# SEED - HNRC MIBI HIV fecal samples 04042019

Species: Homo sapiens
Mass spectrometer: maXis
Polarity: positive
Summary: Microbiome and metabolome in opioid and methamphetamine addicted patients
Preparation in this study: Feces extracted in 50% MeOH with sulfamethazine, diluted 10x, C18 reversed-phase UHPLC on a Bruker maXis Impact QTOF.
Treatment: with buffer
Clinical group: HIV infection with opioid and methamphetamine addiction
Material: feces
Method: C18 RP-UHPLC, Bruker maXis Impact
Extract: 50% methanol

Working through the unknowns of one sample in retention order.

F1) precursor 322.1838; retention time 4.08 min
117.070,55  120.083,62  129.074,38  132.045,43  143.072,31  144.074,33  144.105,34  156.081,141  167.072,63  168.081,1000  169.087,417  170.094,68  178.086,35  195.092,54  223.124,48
By mass alone: 117.070 C9H9+. Formula: undetermined. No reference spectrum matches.

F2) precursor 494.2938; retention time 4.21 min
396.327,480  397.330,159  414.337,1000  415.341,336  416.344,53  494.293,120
Likely formula C27H43NO5S ([M+H]+, ion C27H44NO5S+). Estimated probability 0.81.
Peak assignments: m/z 494.293 precursor | m/z 414.337 C27H44NO2+ (SO3 lost) | m/z 396.327 C27H42NO+ (H2O4S lost)

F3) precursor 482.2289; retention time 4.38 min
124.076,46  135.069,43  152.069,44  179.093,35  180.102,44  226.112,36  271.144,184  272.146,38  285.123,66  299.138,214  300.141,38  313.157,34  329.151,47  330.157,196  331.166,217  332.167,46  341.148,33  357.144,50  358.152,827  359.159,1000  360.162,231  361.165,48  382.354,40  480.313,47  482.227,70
Likely formula C26H31N3O6 ([M+H]+, ion C26H32N3O6+). Class: Tetrapyrroles and derivatives. Estimated probability 0.78.
Peak assignments: m/z 482.227 precursor | m/z 359.159 C19H23N2O5+ (C7H9NO lost) | m/z 358.152 C19H22N2O5+• | m/z 357.144 C19H21N2O5+ (C7H11NO lost) | m/z 331.166 C18H23N2O4+ (C8H9NO2 lost) | m/z 330.157 C18H22N2O4+• | m/z 299.138 C17H19N2O3+ (C9H13NO3 lost) | m/z 285.123 C16H17N2O3+ (C10H15NO3 lost) | m/z 271.144 C16H19N2O2+ | m/z 180.102 C10H14NO2+ | m/z 124.076 C7H10NO+

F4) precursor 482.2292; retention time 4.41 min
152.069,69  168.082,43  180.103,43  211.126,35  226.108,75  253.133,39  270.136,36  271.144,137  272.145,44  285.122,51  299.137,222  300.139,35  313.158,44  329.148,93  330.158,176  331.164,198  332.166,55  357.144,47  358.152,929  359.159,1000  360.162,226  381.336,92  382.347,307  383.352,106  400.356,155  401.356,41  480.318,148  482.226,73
Likely formula C26H31N3O6 ([M+H]+, ion C26H32N3O6+). Class: Tetrapyrroles and derivatives. This scan alone may not settle the call. Estimated probability 0.73.
Peak assignments: m/z 482.226 precursor | m/z 359.159 C19H23N2O5+ (C7H9NO lost) | m/z 358.152 C19H22N2O5+• | m/z 357.144 C19H21N2O5+ (C7H11NO lost) | m/z 331.164 C18H23N2O4+ (C8H9NO2 lost) | m/z 330.158 C18H22N2O4+• | m/z 313.158 C23H21O+ (C3H11N3O5 lost) | m/z 299.137 C14H21NO6+• | m/z 271.144 C16H19N2O2+ | m/z 226.108 C11H16NO4+ | m/z 168.082 C12H10N+

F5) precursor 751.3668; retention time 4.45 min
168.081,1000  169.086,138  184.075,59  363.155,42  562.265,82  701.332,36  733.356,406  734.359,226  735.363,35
Mass differences fit H2O to 733.356. Ranked ion formulas (unconfirmed): C37H55N2O14+ 0.22. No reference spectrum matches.

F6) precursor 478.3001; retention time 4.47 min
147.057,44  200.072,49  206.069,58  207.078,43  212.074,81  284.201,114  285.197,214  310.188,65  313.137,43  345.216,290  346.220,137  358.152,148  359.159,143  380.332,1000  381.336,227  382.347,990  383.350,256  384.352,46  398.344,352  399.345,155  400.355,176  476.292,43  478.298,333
Best ion formula, uncertain: C27H44NO4S+. This scan alone may not settle the call. Estimated probability 0.70.
Peak assignments: m/z 382.347 C27H44N+ (O4S lost) | m/z 380.332 C27H42N+ (H2O4S lost) | m/z 284.201 C19H26NO+ (C8H18O3S lost) | m/z 212.074 C10H14NO2S+

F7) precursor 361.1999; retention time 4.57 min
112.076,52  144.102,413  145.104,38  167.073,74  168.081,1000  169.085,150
By mass alone: 144.102 C7H14NO2+, 112.076 C6H10NO+. Formula: undetermined. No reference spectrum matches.

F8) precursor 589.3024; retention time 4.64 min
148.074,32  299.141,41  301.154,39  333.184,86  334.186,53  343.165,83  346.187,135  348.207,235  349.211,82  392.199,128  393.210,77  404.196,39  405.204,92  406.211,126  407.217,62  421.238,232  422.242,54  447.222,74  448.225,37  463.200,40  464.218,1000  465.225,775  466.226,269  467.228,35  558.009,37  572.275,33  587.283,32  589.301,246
Likely formula C33H40N4O6 ([M+H]+, ion C33H41N4O6+). Class: Tetrapyrroles and derivatives. Estimated probability 0.86.
Peak assignments: m/z 589.301 precursor | m/z 464.218 C26H30N3O5+ (C7H11NO lost) | m/z 447.222 C22H31N4O6+ (C11H10 lost) | m/z 406.211 C24H28N3O3+ (C9H13NO3 lost) | m/z 348.207 C22H26N3O+ | m/z 346.187 C19H26N2O4+• | m/z 343.165 C19H23N2O4+ | m/z 333.184 C23H25O2+
Possible structures for C33H40N4O6 [M+H]+ (probability): CC=C1C(=CC2=NC(=Cc3[nH]c(CC4NC(=O)C(CC)=C4C)c(C)c3CCC(=O)O)C(CCC(=O)O)=C2C)NC(=O)C1C (in silico), p=13% | not listed, p=87%

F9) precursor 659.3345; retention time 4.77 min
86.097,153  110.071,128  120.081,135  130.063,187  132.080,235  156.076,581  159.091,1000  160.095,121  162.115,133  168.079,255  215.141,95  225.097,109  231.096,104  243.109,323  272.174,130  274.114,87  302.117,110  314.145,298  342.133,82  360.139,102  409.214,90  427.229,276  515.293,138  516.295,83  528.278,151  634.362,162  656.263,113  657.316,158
By mass alone: 120.081 C8H10N+, 110.071 C5H8N3+, 86.097 C5H12N+. Possible markers: 86.097 (leucine or isoleucine immonium). Formula: undetermined. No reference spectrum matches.

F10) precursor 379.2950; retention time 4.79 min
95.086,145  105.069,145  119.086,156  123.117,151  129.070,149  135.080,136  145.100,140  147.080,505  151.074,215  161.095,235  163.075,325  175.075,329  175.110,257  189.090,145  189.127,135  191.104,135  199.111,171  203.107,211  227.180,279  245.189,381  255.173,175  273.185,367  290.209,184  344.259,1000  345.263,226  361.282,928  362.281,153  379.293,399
Best ion formula, uncertain: C22H39N2O3+. Estimated probability 0.54.
Peak assignments: m/z 379.293 precursor | m/z 344.259 C22H34NO2+ (H2O + NH3 lost) | m/z 245.189 C17H25O+ (C5H14N2O2 lost) | m/z 203.107 C13H15O2+ (C9H24N2O lost) | m/z 199.111 C14H15O+ (C8H24N2O2 lost) | m/z 189.127 C13H17O+ (C9H22N2O2 lost) | m/z 189.090 C12H13O2+ (C10H26N2O lost) | m/z 175.075 C11H11O2+ | m/z 163.075 C10H11O2+ | m/z 161.095 C11H13O+ | m/z 151.074 C9H11O2+ | m/z 147.080 C10H11O+ | m/z 145.100 C11H13+ | m/z 135.080 C9H11O+ | m/z 129.070 C10H9+ | m/z 123.117 C9H15+ | m/z 119.086 C9H11+ | m/z 105.069 C8H9+ | m/z 95.086 C7H11+

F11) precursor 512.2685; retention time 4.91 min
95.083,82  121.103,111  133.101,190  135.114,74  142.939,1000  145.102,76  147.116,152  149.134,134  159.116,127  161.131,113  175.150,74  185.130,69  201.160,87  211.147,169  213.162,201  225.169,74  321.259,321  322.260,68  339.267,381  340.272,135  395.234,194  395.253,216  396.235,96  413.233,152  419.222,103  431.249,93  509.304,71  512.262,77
Best ion formula, uncertain: C26H42NO7S+.

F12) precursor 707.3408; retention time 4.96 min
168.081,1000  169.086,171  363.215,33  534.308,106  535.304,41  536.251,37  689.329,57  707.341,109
Ranked ion formulas (unconfirmed): C39H46F3N4O5+ 0.82. The first would be C39H45F3N4O5 as [M+H]+. Under C39H46F3N4O5+: main product ions: 689.329 C39H44F3N4O4+, 534.308 C33H39F3N3+. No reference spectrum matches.

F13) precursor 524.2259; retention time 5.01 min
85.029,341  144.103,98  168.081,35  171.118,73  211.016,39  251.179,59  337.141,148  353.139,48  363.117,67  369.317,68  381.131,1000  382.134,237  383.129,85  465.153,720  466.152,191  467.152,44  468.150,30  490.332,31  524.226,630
Best ion formula, uncertain: C27H35NNaO8+. Estimated probability 0.59.
Peak assignments: m/z 524.226 precursor | m/z 465.153 C24H26NaO8+ (C3H9N lost) | m/z 353.139 C21H21O5+ (C6H14NNaO3 lost) | m/z 337.141 C19H22NaO4+ (C8H13NO4 lost) | m/z 251.179 C19H23+ | m/z 85.029 C4H5O2+

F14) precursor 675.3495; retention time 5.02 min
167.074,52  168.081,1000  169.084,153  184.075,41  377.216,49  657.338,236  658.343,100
Mass differences fit H2O to 657.338. By mass alone: 168.081 C12H10N+. Formula: undetermined. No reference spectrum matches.

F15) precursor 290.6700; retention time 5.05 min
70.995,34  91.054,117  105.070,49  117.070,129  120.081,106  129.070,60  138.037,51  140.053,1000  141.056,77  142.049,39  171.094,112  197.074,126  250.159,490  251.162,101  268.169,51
Formula: undetermined. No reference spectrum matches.

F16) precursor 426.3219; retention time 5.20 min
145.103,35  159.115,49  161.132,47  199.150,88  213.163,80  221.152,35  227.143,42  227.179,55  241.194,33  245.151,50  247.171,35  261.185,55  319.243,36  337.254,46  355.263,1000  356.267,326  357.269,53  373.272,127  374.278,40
[M+NH4]+ of C24H40O5; probably cholic acid, CC(CCC(=O)O)C1CCC2C3C(O)CC4CC(O)CCC4(C)C3CC(O)C12C or a near isomer. Class: Steroids and steroid derivatives. This scan alone may not settle the call. Estimated probability 0.80.
Peak assignments: m/z 373.272 C24H37O3+ (2 H2O + NH3 lost) | m/z 355.263 C24H35O2+ (H9NO3 lost) | m/z 227.179 C17H23+ (C7H21NO5 lost) | m/z 227.143 C16H19O+ (C8H25NO4 lost) | m/z 213.163 C16H21+ | m/z 161.132 C12H17+
Possible structures for C24H40O5 [M+NH4]+ (probability): cholic acid, CC(CCC(=O)O)C1CCC2C3C(O)CC4CC(O)CCC4(C)C3CC(O)C12C, p=28% | avicholic acid, CC(CCC(=O)O)C1C(O)CC2C3C(O)CC4CC(O)CCC4(C)C3CCC21C, p=8% | 1,3,12-Trihydroxycholan-24-oic acid, CC(CCC(=O)O)C1CCC2C3CCC4CC(O)CC(O)C4(C)C3CC(O)C12C, p=7% | Cygnocholic acid, CC(CCC(=O)O)C1CC(O)C2C3C(O)CC4CC(O)CCC4(C)C3CCC12C, p=5% | 1beta,3alpha,7alpha-Trihydroxy-5beta-cholan-24-oic Acid, CC(CCC(=O)O)C1CCC2C3C(O)CC4CC(O)CC(O)C4(C)C3CCC12C, p=5% | not listed, p=47%

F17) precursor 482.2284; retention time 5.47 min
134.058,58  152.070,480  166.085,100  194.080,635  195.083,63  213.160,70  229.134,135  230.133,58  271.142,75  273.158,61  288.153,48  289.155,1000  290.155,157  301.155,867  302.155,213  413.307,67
Likely formula C26H31N3O6 ([M+H]+, ion C26H32N3O6+). Estimated probability 0.89.
Peak assignments: m/z 302.155 C21H20NO+ (C5H12N2O5 lost) | m/z 301.155 C17H21N2O3+ (C9H11NO3 lost) | m/z 289.155 C16H21N2O3+ (C10H11NO3 lost) | m/z 273.158 C16H21N2O2+ | m/z 229.134 C14H17N2O+ | m/z 213.160 C11H21N2O2+ | m/z 194.080 C10H12NO3+ | m/z 166.085 C9H12NO2+ | m/z 152.070 C8H10NO2+

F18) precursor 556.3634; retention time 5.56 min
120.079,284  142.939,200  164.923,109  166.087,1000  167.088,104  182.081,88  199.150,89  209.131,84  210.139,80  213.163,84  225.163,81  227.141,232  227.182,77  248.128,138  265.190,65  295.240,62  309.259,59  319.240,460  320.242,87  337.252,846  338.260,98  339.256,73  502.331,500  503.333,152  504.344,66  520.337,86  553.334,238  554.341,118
Ion formula C33H50NO6+; adduct and structure open. This scan alone may not settle the call.

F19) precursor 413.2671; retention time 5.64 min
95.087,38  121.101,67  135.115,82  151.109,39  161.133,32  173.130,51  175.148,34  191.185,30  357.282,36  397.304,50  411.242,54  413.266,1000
Likely formula C24H38O4 ([M+Na]+, ion C24H38NaO4+). Class: Steroids and steroid derivatives. Estimated probability 0.75.
Peak assignments: m/z 413.266 precursor | m/z 175.148 C13H19+ | m/z 161.133 C12H17+ | m/z 151.109 C8H16NaO+ | m/z 121.101 C9H13+
Possible structures for C24H38O4 [M+Na]+ (probability): Apocholic acid, CC(CCC(=O)O)C1CCC2=C3CCC4CC(O)CCC4(C)C3CC(O)C21C, p=46% | CCC=CC=CC=CCCCCCCCCC1(C)CC2(C)OC(=O)CC2OO1, p=4% | not listed, p=50%
